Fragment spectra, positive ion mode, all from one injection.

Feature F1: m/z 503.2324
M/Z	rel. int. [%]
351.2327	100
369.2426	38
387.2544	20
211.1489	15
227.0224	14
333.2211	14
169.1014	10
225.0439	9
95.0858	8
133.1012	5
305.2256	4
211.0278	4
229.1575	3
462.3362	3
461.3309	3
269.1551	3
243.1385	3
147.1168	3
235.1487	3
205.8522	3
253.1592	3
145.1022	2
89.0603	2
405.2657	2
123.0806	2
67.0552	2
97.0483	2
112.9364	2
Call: Ion formula probably C24H39O9S+. Another ion of the same compound would help confirm this. RT = 18.9 min

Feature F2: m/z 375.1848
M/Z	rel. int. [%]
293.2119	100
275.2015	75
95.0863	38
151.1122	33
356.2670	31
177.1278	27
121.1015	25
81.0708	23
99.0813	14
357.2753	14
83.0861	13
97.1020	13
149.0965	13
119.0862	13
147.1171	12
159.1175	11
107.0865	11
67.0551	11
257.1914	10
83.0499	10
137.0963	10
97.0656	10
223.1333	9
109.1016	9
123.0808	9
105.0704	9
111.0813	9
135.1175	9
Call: Low-mass fragments fit 159.1175 C12H15+, 147.1171 C11H15+, 135.1175 C10H15+, 121.1015 C9H13+, 119.0862 C9H11+, 111.0813 C7H11O+, 109.1016 C8H13+, 107.0865 C8H11+, 105.0704 C8H9+, 99.0813 C6H11O+, 97.1020 C7H13+, 97.0656 C6H9O+, 95.0863 C7H11+, 83.0861 C6H11+, 83.0499 C5H7O+, 81.0708 C6H9+, 67.0551 C5H7+. Tentative formulas, best first: C18H31O6S+ (score 0.12, explains 87%). RT = 18.9 min

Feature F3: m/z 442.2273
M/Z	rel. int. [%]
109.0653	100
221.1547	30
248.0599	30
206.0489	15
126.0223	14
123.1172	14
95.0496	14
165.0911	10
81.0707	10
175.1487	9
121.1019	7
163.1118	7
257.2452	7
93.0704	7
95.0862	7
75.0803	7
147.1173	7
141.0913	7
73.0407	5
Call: Tentative formulas, best first: C22H36NO6S+ (score 0.62, explains 93%). If C22H36NO6S+: fragment formulas: 248.0599 C9H14NO5S+, 221.1547 C14H21O2+, 206.0489 C7H12NO4S+, 175.1487 C13H19+, 165.0911 C10H13O2+, 163.1118 C11H15O+, 147.1173 C11H15+, 141.0913 C8H13O2+, 126.0223 C2H8NO3S+, 123.1172 C9H15+, 121.1019 C9H13+, 109.0653 C7H9O+, 95.0862 C7H11+, 95.0496 C6H7O+, 93.0704 C7H9+, 81.0707 C6H9+, 75.0803 C4H11O+. RT = 18.9 min

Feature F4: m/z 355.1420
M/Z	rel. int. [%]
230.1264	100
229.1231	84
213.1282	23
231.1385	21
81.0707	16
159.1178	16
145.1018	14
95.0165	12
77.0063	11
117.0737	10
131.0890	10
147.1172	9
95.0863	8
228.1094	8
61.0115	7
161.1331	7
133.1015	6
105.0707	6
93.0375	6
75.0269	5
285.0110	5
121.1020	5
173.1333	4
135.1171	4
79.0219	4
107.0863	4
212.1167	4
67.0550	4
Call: Low-mass fragments fit 161.1331 C12H17+, 159.1178 C12H15+, 147.1172 C11H15+, 145.1018 C11H13+, 133.1015 C10H13+, 105.0707 C8H9+, 95.0863 C7H11+, 81.0707 C6H9+. RT = 18.9 min

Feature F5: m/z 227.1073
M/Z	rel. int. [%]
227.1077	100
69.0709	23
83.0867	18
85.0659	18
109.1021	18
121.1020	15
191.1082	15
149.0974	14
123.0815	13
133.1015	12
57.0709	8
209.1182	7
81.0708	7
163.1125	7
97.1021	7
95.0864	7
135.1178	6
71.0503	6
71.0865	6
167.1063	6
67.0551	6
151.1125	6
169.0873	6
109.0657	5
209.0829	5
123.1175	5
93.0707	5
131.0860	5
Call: Ion formula probably C15H15O2+. RT = 19.0 min

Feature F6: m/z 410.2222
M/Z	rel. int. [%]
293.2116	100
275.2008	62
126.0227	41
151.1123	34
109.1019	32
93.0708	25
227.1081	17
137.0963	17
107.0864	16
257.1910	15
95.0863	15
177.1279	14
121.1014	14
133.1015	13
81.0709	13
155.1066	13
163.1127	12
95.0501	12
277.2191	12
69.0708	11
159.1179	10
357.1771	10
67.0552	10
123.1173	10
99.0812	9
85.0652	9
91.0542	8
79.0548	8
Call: Low-mass fragments fit 163.1127 C11H15O+, 159.1179 C12H15+, 133.1015 C10H13+, 123.1173 C9H15+, 121.1014 C9H13+, 109.1019 C8H13+, 107.0864 C8H11+, 99.0812 C6H11O+, 95.0863 C7H11+, 95.0501 C6H7O+, 93.0708 C7H9+, 91.0542 C7H7+, 85.0652 C5H9O+, 81.0709 C6H9+, 79.0548 C6H7+, 69.0708 C5H9+, 67.0552 C5H7+. RT = 19.0 min

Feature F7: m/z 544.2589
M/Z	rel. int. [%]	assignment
335.2380	100	C24H31O+
428.2814	44
317.2281	24	C24H29+
410.2704	24
353.2489	20	C24H33O2+
158.0821	20	C7H12NO3+
227.1438	16	C16H19O+
253.1595	11	C18H21O+
209.1329	9	C16H17+
76.0401	8	C2H6NO2+
235.1489	4
328.1911	2
229.1582	2
199.1492	2
358.2346	2
283.2063	2
211.1478	2
Call: Ion C26H42NO9S+, likely [M+H]+ of C26H41NO9S; structure open. RT = 19.0 min.
Structure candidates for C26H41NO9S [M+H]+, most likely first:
  9% CC(CCC(=O)NCC(=O)O)C1CCC2C3C(=O)CC4CC(OS(=O)(=O)O)CCC4(C)C3CC(O)C12C (in silico)
  3% CC(CCC(=O)NCC(=O)O)C1CCC2C3C(=O)CC4CC(O)CCC4(C)C3CC(OS(=O)(=O)O)C12C (in silico)
  88% none of these

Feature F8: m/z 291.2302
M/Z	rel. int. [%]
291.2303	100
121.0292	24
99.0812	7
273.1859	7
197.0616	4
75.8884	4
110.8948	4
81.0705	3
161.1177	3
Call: Composition C17H32NaO2+; not identified further. Another ion of the same compound would help confirm this. RT = 19.0 min

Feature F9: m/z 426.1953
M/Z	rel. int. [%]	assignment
165.0915	100	C10H13O2+
203.1078	38	C13H15O2+
301.1815	35	C19H25O3+
355.2636	28
126.0225	27	C2H8NO3S+
283.1707	23	C19H23O2+
109.1018	22	C8H13+
189.0926	10	C12H13O2+
149.0966	10	C10H13O+
291.1984	9
273.1852	8	C18H25O2+
177.0914	8	C11H13O2+
95.0864	8	C7H11+
208.0658	7	C7H14NO4S+
163.0764	7	C10H11O2+
123.1177	7	C9H15+
81.0712	6	C6H9+
125.0972	6	C8H13O+
189.1889	6
137.0976	6	C9H13O+
93.0707	6	C7H9+
97.1018	6	C7H13+
147.1178	6	C11H15+
311.1380	6
347.6877	5
83.0865	5	C6H11+
205.1249	5
67.0551	5	C5H7+
Call: Ion formula probably C21H32NO6S+. RT = 19.0 min

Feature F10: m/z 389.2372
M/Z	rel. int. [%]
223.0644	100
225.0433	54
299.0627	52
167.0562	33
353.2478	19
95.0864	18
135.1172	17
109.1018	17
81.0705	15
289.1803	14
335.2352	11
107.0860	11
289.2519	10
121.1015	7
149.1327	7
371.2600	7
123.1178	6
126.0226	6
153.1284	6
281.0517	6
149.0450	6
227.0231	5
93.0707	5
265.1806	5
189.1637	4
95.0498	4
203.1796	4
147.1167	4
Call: Reads as siloxane background ion. RT = 19.0 min

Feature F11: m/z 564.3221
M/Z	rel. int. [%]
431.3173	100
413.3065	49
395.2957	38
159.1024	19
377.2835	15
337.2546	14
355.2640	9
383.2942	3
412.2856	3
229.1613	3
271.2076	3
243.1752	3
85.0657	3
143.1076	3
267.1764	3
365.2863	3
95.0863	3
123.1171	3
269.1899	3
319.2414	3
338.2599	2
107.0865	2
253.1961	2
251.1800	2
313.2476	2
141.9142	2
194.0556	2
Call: Ion formula probably C27H50NO9S+. RT = 19.0 min

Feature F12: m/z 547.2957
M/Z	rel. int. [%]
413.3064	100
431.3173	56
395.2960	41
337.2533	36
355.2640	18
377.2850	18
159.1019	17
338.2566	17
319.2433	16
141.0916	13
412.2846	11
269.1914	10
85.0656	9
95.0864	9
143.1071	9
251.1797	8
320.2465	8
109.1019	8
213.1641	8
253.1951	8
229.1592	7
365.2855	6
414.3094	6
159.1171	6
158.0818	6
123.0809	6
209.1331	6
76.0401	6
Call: Ion C27H47O9S+, likely [M+H]+ of C27H46O9S; structure open. RT = 19.0 min

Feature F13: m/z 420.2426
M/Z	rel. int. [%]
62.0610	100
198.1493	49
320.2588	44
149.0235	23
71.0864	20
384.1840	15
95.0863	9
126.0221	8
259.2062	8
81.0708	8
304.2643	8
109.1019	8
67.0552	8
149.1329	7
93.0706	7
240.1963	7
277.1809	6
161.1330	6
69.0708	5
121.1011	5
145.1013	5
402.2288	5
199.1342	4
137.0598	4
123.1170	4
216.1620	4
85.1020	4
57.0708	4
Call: Low-mass fragments fit 161.1330 C12H17+, 149.1329 C11H17+, 109.1019 C8H13+, 95.0863 C7H11+, 93.0706 C7H9+, 81.0708 C6H9+, 71.0864 C5H11+, 69.0708 C5H9+, 67.0552 C5H7+, 62.0610 C2H8NO+. Tentative formulas, best first: C20H38NO6S+ (score 0.35, explains 91%). RT = 19.0 min

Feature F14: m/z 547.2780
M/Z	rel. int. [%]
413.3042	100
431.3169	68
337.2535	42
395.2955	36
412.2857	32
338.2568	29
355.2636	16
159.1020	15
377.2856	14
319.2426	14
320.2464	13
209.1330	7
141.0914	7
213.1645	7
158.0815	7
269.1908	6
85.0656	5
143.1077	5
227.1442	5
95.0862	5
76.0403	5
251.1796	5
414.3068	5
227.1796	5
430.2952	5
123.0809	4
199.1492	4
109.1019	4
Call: Ion formula probably C26H44NO9S+. What was isolated is the M+1 isotope of that ion. RT = 19.1 min

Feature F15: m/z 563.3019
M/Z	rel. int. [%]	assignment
412.2860	100	C23H40O6+•
337.2537	48
430.2967	26
319.2434	12
158.0813	12	C7H12NO3+
227.1442	5	C16H19O+
95.0863	4	C7H11+
209.1326	4
213.1648	4
241.1957	4
355.2619	3
76.0401	3
437.3868	3
175.9895	2
Call: Tentatively CC(CCC(=O)NCC(=O)O)C1CCC2C3C(O)CC4CC(OS(=O)(=O)O)CCC4(C)C3CC(O)C12C or a related isomer (C26H43NO9S, [M+NH4]+). RT = 19.1 min.
Structure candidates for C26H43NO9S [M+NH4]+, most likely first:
  13% CC(CCC(=O)NCC(=O)O)C1CCC2C3C(O)CC4CC(OS(=O)(=O)O)CCC4(C)C3CC(O)C12C
  8% CC(CCC(=O)NCC(=O)O)C1CCC2C3C(OS(=O)(=O)O)CC4CC(O)CCC4(C)C3CC(O)C12C
  79% none of these

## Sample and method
Organism: Mus musculus
Instrument: Q-Exactive
Study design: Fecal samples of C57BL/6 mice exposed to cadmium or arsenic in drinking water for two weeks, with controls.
Time: 2 weeks exposure
Medium: drinking water
Strain: C57BL/6
Method: nanoLC Q-Exactive positive DDA
Material: feces
Project: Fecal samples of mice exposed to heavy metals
